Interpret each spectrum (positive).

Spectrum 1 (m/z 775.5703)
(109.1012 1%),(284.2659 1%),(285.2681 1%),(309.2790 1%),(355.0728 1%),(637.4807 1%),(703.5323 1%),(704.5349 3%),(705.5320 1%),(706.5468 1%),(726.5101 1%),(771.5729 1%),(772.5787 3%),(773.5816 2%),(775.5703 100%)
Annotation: Best ion formula, uncertain: C44H80NaO9+. This ion alone may not settle the call. Retention time: 10.4 min.

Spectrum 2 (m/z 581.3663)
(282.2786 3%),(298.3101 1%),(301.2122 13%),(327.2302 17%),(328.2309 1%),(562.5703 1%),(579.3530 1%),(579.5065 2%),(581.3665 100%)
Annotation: C30H54NaO9+; most likely C30H54O9 as [M+Na]+. No structure assigned. This ion alone may not settle the call. Estimated probability 0.84. Retention time: 11.4 min.
Peak assignments: 301.2122 = C18H30NaO2+ | 327.2302 = C20H32NaO2+ | 581.3665 = C30H54NaO9+ (precursor)

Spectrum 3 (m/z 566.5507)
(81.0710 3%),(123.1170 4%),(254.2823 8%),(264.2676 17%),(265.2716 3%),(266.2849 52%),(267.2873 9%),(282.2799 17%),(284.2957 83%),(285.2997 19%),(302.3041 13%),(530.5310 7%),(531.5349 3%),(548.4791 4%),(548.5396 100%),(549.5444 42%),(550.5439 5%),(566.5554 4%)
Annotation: Tentatively the lipid Cer 36:1;O2 (C36H71NO3, [M+H]+). Estimated probability 0.57. Retention time: 10.8 min.
Peak assignments: 123.1170 = C9H15+ | 264.2676 = C18H34N+ | 266.2849 = C18H36N+ | 282.2799 = C18H36NO+ | 284.2957 = C18H38NO+ | 302.3041 = C18H40NO2+ | 530.5310 = C36H68NO+ (2 H2O lost) | 548.5396 = C36H70NO2+ (H2O lost) | 566.5554 = C36H72NO3+ (precursor)

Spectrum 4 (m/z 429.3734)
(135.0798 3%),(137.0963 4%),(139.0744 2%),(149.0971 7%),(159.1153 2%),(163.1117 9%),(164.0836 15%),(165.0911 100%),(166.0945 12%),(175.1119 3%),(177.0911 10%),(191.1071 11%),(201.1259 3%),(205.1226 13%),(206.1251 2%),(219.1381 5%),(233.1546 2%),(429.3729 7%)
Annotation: C29H49O2+; most likely C29H48O2 as [M+H]+. No structure assigned. Estimated probability 0.74. Retention time: 10.3 min.
Structure candidates for C29H48O2 [M+H]+, most likely first: C=C(C)CCCC(C)CCCC(C)CCCC1(C)CCc2c(C)c(O)c(C)c(C)c2O1: 30% | C=C(C)C(CCC(C)CCCC(C)C)CCC1(C)CCc2c(C)c(O)c(C)c(C)c2O1: 3% | something else: 67%
Peak assignments: 149.0971 = C10H13O+ | 163.1117 = C11H15O+ | 164.0836 = C10H12O2+• | 165.0911 = C10H13O2+ | 177.0911 = C11H13O2+ | 191.1071 = C12H15O2+ | 205.1226 = C13H17O2+ | 219.1381 = C14H19O2+ | 429.3729 = C29H49O2+ (precursor)

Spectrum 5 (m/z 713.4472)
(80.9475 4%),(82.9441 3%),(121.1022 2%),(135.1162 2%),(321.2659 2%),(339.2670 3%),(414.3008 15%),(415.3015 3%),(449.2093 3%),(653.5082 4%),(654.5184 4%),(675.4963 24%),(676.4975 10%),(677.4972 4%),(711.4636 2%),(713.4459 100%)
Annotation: Best ion formula, uncertain: C37H62N4NaO8+. This scan alone may not settle the call. Retention time: 10.8 min.

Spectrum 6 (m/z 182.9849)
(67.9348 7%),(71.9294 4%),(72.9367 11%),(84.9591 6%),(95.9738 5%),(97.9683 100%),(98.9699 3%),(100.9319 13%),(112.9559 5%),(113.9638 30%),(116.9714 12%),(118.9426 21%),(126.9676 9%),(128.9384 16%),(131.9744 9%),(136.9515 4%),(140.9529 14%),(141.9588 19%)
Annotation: Reads as inorganic or metal-containing ion. Estimated probability 0.80. Retention time: 12.3 min.

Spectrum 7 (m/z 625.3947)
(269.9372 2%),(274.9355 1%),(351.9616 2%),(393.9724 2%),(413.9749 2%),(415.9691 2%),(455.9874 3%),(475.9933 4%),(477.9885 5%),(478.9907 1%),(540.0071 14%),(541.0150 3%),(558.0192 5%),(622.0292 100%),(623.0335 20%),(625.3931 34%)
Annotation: Best ion formula, uncertain: C32H58NaO10+. This ion alone may not settle the call. Some main peaks are unassigned, so the spectrum may be mixed. Retention time: 12.1 min.

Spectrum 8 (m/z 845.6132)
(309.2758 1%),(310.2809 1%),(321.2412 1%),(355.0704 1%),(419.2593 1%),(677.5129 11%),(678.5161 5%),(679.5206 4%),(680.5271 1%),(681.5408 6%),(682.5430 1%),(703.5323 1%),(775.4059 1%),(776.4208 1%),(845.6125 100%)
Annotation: Best ion formula, uncertain: C48H86NaO10+. This ion alone may not settle the call. Retention time: 10.4 min.

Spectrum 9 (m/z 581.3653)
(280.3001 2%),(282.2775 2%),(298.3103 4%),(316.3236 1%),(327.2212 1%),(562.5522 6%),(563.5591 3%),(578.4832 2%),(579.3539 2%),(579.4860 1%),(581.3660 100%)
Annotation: Best ion formula, uncertain: C30H54NaO9+. This ion alone may not settle the call. Retention time: 11.2 min.

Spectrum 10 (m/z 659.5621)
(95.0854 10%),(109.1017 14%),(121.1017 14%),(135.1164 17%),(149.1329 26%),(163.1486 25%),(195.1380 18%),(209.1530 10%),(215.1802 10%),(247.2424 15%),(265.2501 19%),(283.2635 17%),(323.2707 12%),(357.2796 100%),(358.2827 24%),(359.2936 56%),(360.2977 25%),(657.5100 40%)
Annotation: C42H75O5+; most likely C42H74O5 as [M+H]+. No structure assigned. This scan alone may not settle the call. Estimated probability 0.82. Retention time: 10.4 min.
Peak assignments: 95.0854 = C7H11+ | 109.1017 = C8H13+ | 121.1017 = C9H13+ | 135.1164 = C10H15+ | 149.1329 = C11H17+ | 163.1486 = C12H19+ | 195.1380 = C12H19O2+ | 209.1530 = C13H21O2+ | 215.1802 = C16H23+ | 247.2424 = C18H31+ | 283.2635 = C18H35O2+ | 357.2796 = C24H37O2+ | 359.2936 = C24H39O2+

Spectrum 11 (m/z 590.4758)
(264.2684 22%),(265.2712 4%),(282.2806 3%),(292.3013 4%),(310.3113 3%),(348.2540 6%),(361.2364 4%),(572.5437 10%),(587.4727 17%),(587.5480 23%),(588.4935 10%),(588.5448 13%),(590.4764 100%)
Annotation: Best ion formula, uncertain: C34H65NNaO5+. This scan alone may not settle the call. Retention time: 10.5 min.

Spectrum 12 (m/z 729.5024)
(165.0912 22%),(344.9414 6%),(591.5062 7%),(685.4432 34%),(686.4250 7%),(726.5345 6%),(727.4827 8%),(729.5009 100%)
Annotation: Candidate ion formulas, none certain: C40H70N2NaO8+ 0.14. Retention time: 11.5 min.

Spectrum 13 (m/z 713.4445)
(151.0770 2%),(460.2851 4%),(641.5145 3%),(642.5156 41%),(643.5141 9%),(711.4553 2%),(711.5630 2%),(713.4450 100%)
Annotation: Best ion formula, uncertain: C37H62N4NaO8+. This scan alone may not settle the call. Retention time: 11.0 min.

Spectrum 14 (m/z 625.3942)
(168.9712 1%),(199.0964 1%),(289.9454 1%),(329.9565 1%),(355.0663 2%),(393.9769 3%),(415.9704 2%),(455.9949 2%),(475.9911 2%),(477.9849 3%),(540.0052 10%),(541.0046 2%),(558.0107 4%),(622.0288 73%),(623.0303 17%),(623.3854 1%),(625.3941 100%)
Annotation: Best ion formula, uncertain: C32H58NaO10+. This ion alone may not settle the call. Retention time: 11.8 min.

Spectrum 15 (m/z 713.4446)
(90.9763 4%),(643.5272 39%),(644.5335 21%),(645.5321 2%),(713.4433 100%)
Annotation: Ion formula C36H66NaO12+; adduct and structure open. This ion alone may not settle the call. Retention time: 11.6 min.

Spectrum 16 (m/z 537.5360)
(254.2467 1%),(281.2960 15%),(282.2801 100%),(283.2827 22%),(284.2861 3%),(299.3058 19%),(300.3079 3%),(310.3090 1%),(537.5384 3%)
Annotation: [M+H]+ of C34H68N2O2; a weak lead is N-[2-(hexadecanoylamino)ethyl]hexadecanamide, CCCCCCCCCCCCCCCC(=O)NCCNC(=O)CCCCCCCCCCCCCCC or something close to it. Class: Fatty Acyls. Estimated probability 0.68. Retention time: 11.3 min.
Structure candidates for C34H68N2O2 [M+H]+, most likely first: N-[2-(hexadecanoylamino)ethyl]hexadecanamide, CCCCCCCCCCCCCCCC(=O)NCCNC(=O)CCCCCCCCCCCCCCC: 68% | something else: 32%
Peak assignments: 281.2960 = C18H37N2+ | 282.2801 = C18H36NO+ | 299.3058 = C18H39N2O+ | 537.5384 = C34H69N2O2+ (precursor)

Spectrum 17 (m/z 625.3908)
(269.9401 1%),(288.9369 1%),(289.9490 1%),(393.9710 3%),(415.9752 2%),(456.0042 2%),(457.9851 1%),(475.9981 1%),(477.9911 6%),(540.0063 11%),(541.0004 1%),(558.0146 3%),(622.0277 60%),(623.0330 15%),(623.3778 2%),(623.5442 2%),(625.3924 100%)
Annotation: Best ion formula, uncertain: C32H58NaO10+. This ion alone may not settle the call. Retention time: 11.8 min.

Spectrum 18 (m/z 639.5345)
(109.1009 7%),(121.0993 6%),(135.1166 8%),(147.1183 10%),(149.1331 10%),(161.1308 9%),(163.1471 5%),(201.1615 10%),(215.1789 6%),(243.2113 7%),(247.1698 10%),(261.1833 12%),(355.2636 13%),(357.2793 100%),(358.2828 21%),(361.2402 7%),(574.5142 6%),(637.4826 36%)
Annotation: Best ion formula, uncertain: C42H71O4+. Class: Steroids and steroid derivatives. Estimated probability 0.60. Retention time: 10.6 min.
Peak assignments: 109.1009 = C8H13+ | 135.1166 = C10H15+ | 149.1331 = C11H17+ | 215.1789 = C16H23+ | 243.2113 = C18H27+ | 247.1698 = C16H23O2+ | 355.2636 = C24H35O2+ | 357.2793 = C24H37O2+

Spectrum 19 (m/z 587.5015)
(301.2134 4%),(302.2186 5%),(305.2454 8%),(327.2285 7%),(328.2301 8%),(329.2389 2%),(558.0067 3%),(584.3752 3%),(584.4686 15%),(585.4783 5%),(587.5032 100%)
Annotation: Best ion formula, uncertain: C36H68NaO4+. Retention time: 11.4 min.

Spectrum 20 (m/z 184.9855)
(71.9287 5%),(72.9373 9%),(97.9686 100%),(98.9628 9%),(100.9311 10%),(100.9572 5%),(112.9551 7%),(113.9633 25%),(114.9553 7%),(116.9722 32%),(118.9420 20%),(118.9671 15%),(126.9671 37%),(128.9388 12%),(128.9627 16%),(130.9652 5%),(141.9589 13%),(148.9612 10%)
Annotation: Reads as inorganic or metal-containing ion. Estimated probability 0.80. Retention time: 12.3 min.

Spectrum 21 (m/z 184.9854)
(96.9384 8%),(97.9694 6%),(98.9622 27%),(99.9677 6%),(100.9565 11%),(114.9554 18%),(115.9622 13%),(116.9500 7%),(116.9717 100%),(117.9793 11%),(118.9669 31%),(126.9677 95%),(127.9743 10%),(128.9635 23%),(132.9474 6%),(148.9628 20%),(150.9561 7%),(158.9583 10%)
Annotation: Reads as inorganic or metal-containing ion. Estimated probability 0.80. Retention time: 12.2 min.

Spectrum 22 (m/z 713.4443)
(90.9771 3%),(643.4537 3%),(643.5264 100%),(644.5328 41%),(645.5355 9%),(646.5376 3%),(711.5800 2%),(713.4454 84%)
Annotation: Ion formula C36H66NaO12+; adduct and structure open. This ion alone may not settle the call. Some main peaks are unassigned, so the spectrum may be mixed. Retention time: 11.5 min.

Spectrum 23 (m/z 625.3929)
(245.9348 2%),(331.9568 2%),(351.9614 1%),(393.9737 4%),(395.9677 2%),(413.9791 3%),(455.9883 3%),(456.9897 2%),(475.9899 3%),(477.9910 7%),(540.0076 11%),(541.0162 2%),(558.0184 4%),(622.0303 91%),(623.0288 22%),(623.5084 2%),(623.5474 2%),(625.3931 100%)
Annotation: Best ion formula, uncertain: C32H58NaO10+. This ion alone may not settle the call. Some main peaks are unassigned, so the spectrum may be mixed. Retention time: 11.3 min.

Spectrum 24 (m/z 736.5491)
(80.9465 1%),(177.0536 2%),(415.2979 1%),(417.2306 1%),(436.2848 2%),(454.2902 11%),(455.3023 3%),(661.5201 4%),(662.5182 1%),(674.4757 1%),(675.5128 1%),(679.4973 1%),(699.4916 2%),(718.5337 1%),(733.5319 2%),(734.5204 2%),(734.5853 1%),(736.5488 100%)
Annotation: Best ion formula, uncertain: C44H75NNaO6+. This scan alone may not settle the call. Estimated probability 0.70. Retention time: 10.2 min.
Structure candidates for C44H75NO6 [M+Na]+, most likely first: CCCCCCCCC=CCCCCCCCC(=O)OC1CCC2(C)C(CCC3C2CC(O)C2(C)C(C(C)CCC(=O)NCC(=O)O)CCC32)C1 (in silico): 11% | something else: 89%
Peak assignments: 177.0536 = C10H9O3+ | 415.2979 = C28H40NaO+ | 436.2848 = C26H39NNaO3+ | 454.2902 = C26H41NNaO4+ | 662.5182 = C43H68NO4+ (CH7NaO2 lost) | 736.5488 = C44H75NNaO6+ (precursor)

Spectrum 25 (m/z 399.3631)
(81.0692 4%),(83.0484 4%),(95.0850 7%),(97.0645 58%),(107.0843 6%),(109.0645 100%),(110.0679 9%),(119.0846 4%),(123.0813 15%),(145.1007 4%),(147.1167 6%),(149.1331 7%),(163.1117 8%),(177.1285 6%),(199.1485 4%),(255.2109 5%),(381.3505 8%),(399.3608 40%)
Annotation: Tentatively campest-4-en-3-one, CC(C)C(C)CCC(C)C1CCC2C3CCC4=CC(=O)CCC4(C)C3CCC12C (C28H46O, [M+H]+). Class: Steroids and steroid derivatives. Estimated probability 0.69. Retention time: 10.3 min.
Structure candidates for C28H46O [M+H]+, most likely first: campest-4-en-3-one, CC(C)C(C)CCC(C)C1CCC2C3CCC4=CC(=O)CCC4(C)C3CCC12C: 69% | CCC(C)CCCC(C)C1CCC2C3CCC4=CC(=O)CCC4(C)C3CCC12C: 3% | something else: 28%
Peak assignments: 81.0692 = C6H9+ | 83.0484 = C5H7O+ | 95.0850 = C7H11+ | 97.0645 = C6H9O+ | 109.0645 = C7H9O+ | 119.0846 = C9H11+ | 123.0813 = C8H11O+ | 145.1007 = C11H13+ | 147.1167 = C11H15+ | 149.1331 = C11H17+ | 163.1117 = C11H15O+ | 199.1485 = C15H19+ | 255.2109 = C19H27+ | 381.3505 = C28H45+ (H2O lost) | 399.3608 = C28H47O+ (precursor)

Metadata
Sample origin: Homo sapiens
Mass spectrometer: maXis
Preparation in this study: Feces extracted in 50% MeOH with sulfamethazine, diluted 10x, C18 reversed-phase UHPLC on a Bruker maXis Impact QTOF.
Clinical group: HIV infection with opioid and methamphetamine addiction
Method: C18 RP-UHPLC, Bruker maXis Impact
Treatment: no buffer
Material: feces
Extract: 50% methanol
Dataset: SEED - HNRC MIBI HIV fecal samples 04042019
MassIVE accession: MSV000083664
